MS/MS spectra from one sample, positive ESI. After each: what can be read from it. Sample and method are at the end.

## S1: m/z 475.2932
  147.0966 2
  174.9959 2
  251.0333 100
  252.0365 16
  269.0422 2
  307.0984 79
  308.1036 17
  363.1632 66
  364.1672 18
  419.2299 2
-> Tentative composition C26H35N8O+. This ion alone may not settle the call. Much of the strong signal is not assigned to this ion. RT = 5.7 min

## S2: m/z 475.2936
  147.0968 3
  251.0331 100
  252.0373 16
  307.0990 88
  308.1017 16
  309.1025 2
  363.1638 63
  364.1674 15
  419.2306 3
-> Tentative composition C26H35N8O+. This ion alone may not settle the call. Much of the strong signal is not assigned to this ion. RT = 5.7 min

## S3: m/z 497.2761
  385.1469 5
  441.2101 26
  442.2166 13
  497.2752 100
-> Tentative composition C26H34N8NaO+. This scan alone may not settle the call. RT = 5.7 min

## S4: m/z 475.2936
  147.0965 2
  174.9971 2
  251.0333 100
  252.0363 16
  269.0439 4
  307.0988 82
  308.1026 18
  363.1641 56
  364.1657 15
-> Tentative composition C26H35N8O+. This ion alone may not settle the call. RT = 5.7 min

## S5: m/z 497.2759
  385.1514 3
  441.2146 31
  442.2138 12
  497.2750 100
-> Tentative composition C26H34N8NaO+. This scan alone may not settle the call. RT = 5.7 min

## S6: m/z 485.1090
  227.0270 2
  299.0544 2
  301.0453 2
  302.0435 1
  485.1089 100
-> Reads as siloxane background ion. This scan alone may not settle the call. RT = 5.7 min

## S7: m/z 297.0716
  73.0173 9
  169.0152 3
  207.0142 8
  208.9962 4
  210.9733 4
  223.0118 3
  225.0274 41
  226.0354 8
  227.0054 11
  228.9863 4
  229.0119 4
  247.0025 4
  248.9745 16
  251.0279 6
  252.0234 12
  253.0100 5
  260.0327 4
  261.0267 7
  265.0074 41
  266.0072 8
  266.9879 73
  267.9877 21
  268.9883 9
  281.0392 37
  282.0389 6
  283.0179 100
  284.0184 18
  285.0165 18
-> Reads as metal adduct ion. RT = 5.7 min

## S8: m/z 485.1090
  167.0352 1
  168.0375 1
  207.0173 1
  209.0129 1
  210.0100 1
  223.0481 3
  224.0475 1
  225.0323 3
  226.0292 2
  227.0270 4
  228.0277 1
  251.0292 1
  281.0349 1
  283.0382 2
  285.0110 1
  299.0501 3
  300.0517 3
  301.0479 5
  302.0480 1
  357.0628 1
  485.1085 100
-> Reads as siloxane background ion. This scan alone may not settle the call. RT = 5.8 min

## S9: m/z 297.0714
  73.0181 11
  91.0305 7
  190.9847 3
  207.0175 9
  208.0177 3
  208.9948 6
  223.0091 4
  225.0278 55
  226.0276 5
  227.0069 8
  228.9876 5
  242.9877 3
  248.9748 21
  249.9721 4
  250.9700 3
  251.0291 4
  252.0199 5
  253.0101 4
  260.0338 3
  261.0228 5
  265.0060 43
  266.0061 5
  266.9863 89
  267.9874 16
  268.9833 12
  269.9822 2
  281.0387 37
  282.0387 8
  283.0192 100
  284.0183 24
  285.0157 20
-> Reads as metal adduct ion. RT = 5.8 min

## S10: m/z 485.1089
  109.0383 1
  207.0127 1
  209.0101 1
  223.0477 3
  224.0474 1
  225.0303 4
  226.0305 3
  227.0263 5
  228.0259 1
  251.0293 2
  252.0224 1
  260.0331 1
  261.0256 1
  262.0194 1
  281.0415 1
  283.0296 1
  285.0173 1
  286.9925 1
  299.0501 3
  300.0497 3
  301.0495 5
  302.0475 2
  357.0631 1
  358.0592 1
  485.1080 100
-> Reads as siloxane background ion. This scan alone may not settle the call. RT = 5.8 min

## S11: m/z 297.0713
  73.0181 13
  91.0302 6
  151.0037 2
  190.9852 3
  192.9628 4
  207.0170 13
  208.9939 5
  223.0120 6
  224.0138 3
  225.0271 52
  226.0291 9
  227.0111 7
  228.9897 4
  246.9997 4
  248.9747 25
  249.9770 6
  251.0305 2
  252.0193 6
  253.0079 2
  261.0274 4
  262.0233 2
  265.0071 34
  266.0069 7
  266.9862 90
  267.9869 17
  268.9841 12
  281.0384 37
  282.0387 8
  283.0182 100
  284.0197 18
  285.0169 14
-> Reads as metal adduct ion. RT = 5.8 min

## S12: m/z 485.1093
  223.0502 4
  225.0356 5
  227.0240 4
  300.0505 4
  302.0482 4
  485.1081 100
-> Reads as siloxane background ion. This scan alone may not settle the call. RT = 5.8 min

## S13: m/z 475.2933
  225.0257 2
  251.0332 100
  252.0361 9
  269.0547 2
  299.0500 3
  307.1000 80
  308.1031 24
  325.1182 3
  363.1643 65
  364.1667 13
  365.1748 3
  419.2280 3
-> Tentative composition C26H35N8O+. This ion alone may not settle the call. RT = 5.8 min

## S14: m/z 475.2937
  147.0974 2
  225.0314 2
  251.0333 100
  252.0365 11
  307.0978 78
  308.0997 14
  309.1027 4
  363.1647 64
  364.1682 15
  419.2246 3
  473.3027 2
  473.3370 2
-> Tentative composition C26H35N8O+. This ion alone may not settle the call. RT = 5.9 min

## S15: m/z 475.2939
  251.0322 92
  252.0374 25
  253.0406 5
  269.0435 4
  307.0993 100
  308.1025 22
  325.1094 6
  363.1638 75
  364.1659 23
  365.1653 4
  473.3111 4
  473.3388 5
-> Tentative composition C26H35N8O+. This ion alone may not settle the call. Much of the strong signal is not assigned to this ion. RT = 5.9 min

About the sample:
Acquired on: impact HD
Sample metadata: run type: pooled QC
Data set: Human Skin Microbiome Isolates
MassIVE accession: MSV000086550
